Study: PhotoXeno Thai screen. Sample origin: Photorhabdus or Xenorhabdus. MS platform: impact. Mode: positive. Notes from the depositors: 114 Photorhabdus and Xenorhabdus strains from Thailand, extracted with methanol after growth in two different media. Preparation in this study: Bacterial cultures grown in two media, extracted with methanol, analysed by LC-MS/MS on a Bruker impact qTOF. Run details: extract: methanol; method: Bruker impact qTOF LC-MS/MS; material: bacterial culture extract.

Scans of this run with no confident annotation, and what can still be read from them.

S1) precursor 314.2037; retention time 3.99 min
155.1175 100 C8H15N2O+
201.1235 96 C9H17N2O3+
112.1112 77 C7H14N+
98.0951 42 C6H12N+
169.1338 33 C9H17N2O+
141.1379 16 C8H17N2+
197.1287 15 C10H17N2O2+
116.0700 11 C5H10NO2+
156.1202 8
173.1280 8 C8H17N2O2+
202.1266 8
118.0854 6 C5H12NO2+
113.1143 6
154.1583 4
170.1367 3
95.0842 3
99.0980 3
144.1011 2
126.0908 2
110.0693 2
129.1016 2
Assignment: Likely formula C15H27N3O4 ([M+H]+, ion C15H28N3O4+). Estimated probability 0.71.

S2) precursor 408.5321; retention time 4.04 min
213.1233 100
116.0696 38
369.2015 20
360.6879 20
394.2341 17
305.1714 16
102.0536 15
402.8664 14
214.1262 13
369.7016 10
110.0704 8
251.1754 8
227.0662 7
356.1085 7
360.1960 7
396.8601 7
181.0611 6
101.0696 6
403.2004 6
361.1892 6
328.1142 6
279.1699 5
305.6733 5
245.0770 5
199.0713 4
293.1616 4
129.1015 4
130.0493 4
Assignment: Fragments with one fitting formula: 116.0696 C5H10NO2+, 102.0536 C4H8NO2+, 101.0696 C4H9N2O+. Formula: undetermined. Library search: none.

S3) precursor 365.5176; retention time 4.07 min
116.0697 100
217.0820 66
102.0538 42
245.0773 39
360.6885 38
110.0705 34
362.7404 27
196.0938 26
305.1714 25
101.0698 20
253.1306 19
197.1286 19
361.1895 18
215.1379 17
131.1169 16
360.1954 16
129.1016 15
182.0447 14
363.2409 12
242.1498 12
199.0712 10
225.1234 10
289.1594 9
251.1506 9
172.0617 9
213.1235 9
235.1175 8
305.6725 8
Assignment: Fragments with one fitting formula: 116.0697 C5H10NO2+, 102.0538 C4H8NO2+, 101.0698 C4H9N2O+. Formula: undetermined. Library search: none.

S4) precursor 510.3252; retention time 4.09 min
213.1232 100 C10H17N2O3+
199.1442 19 C10H19N2O2+
171.1492 13 C9H19N2O+
116.0696 11 C5H10NO2+
214.1265 10
312.1920 5 C15H26N3O4+
197.1283 4
298.2125 2
169.1333 2
Assignment: Likely CC(C)C(N)C(=O)NC(C(=O)NC(C(=O)N1CCCC1C(=O)N1CCCC1C(=O)O)C(C)C)C(C)C or a close isomer (C25H43N5O6, [M+H]+). Estimated probability 0.78.
Structure candidates for C25H43N5O6 [M+H]+, most likely first: 0.78 CC(C)C(N)C(=O)NC(C(=O)NC(C(=O)N1CCCC1C(=O)N1CCCC1C(=O)O)C(C)C)C(C)C; 0.22 other

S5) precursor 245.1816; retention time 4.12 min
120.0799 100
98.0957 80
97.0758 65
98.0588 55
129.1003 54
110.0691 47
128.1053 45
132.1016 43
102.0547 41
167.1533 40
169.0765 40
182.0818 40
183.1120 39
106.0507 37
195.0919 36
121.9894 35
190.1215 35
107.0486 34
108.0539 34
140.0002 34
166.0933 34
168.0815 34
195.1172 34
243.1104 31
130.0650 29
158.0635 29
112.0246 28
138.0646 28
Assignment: Fragments with one fitting formula: 98.0957 C6H12N+. Formula: undetermined. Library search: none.

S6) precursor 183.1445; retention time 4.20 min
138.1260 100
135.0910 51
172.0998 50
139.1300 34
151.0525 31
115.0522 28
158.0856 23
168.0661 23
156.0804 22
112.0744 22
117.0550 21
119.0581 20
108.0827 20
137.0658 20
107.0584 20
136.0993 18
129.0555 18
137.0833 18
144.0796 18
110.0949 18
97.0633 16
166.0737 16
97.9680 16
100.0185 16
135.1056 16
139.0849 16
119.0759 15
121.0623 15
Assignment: Formula: undetermined. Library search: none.

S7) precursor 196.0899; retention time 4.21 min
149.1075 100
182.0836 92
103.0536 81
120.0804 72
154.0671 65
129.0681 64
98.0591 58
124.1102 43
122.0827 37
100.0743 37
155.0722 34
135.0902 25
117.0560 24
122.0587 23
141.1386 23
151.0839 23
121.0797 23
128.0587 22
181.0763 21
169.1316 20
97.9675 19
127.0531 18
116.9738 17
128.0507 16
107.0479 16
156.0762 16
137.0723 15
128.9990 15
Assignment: Formula: undetermined. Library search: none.

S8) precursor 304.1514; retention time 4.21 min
131.0485 100 C9H7O+
304.1544 96 C17H22NO4+ precursor
159.0921 82
144.0799 80 C10H10N+
116.0698 72 C5H10NO2+
96.0796 35 C6H10N+
132.0806 34 C9H10N+
130.0646 30 C9H8N+
286.1443 30 C17H20NO3+ loss of H2O
117.0701 29 C9H9+
98.0953 24 C6H12N+
262.0973 22
103.0526 21 C8H7+
120.0796 21 C8H10N+
185.0600 21 C12H9O2+
188.0700 20 C11H10NO2+
165.0540 20 C9H9O3+
219.0922 19
146.0591 19 C9H8NO+
105.0683 18 C8H9+
110.0698 18
183.1166 17 C14H15+
147.0429 17 C9H7O2+
157.1324 17
125.0227 17 C6H5O3+
144.0436 16 C9H6NO+
118.0638 15 C8H8N+
144.1010 15 C7H14NO2+
Assignment: Best ion formula, uncertain: C17H22NO4+. Estimated probability 0.66.
